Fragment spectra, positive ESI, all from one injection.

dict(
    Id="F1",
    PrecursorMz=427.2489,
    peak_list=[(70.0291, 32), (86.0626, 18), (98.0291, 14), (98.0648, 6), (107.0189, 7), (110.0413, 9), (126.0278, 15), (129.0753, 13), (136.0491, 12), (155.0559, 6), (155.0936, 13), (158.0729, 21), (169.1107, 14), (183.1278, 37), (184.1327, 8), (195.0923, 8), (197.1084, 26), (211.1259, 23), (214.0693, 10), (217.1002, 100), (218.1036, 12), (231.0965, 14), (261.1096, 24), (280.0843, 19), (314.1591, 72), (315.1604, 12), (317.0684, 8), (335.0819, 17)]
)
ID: Low-mass fragments fit 70.0291 C3H4NO+. Eluted at 1.7 min.

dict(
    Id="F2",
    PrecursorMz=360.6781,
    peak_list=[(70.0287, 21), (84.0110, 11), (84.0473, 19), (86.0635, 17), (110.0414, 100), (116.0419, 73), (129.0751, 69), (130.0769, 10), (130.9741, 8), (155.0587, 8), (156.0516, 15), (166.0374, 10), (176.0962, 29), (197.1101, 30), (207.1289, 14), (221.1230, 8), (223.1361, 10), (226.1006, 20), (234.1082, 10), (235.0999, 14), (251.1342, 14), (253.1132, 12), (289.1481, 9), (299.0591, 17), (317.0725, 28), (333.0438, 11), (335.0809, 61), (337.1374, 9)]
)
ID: Low-mass fragments fit 70.0287 C3H4NO+. Eluted at 1.7 min.

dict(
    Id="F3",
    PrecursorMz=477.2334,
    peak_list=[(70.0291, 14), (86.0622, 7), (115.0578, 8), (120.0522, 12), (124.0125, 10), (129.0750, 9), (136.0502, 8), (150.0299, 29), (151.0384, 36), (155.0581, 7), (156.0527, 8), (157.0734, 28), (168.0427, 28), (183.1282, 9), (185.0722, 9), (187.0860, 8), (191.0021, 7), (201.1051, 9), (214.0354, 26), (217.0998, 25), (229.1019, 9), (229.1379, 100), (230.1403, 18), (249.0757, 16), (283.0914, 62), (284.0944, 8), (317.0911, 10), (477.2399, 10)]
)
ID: Low-mass fragments fit 150.0299 C6H4N3O2+, 70.0291 C3H4NO+. Eluted at 1.9 min.

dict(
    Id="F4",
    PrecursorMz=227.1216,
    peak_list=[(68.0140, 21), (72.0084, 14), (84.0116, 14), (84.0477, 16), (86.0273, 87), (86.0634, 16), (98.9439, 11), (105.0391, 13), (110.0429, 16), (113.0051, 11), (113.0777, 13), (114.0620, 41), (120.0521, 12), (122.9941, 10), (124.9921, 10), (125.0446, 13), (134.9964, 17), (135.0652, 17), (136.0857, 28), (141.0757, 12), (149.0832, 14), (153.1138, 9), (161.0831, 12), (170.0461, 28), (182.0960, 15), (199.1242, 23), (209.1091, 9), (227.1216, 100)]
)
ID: Low-mass fragments fit 153.1138 C7H13N4+. Eluted at 1.5 min.

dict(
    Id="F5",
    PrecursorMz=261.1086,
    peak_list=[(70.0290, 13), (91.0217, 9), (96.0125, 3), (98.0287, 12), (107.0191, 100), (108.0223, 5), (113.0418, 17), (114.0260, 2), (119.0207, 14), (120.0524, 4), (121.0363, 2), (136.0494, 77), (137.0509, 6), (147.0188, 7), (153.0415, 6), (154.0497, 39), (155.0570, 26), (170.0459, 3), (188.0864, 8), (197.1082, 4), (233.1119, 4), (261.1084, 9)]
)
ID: Low-mass fragments fit 154.0497 C7H8NO3+, 70.0290 C3H4NO+. Eluted at 1.5 min.

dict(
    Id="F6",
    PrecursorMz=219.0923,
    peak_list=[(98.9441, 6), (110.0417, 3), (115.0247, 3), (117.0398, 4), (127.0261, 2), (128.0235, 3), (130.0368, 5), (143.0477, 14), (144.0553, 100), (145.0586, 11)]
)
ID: Likely inorganic or metal-containing ion. A better scan would help confirm this. Eluted at 1.7 min.

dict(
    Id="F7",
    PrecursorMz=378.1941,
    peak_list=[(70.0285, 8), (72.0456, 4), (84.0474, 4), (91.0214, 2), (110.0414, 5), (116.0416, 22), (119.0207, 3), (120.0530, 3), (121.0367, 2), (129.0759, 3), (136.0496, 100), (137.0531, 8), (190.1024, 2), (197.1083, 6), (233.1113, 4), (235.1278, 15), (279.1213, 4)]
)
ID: Probably not a sample metabolite as such: magnesium adduct ion, MgC11H31N4O7Na+. Eluted at 1.9 min.

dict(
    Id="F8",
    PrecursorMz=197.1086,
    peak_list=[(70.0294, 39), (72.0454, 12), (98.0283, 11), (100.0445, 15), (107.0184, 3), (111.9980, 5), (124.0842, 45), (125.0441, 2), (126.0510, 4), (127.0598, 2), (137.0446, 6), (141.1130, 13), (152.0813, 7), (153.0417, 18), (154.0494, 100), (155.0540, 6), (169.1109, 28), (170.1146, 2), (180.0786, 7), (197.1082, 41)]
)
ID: Not annotated. Eluted at 1.6 min.

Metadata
Sample origin: Staphylococcus sp.
Acquired on: impact HD
Extract: SPE HLB, 100% MeOH elution
Medium: TSB
Setting: human skin isolate
Material: culture extract of skin isolate
Dataset: Human Skin Microbiome Isolates
Repository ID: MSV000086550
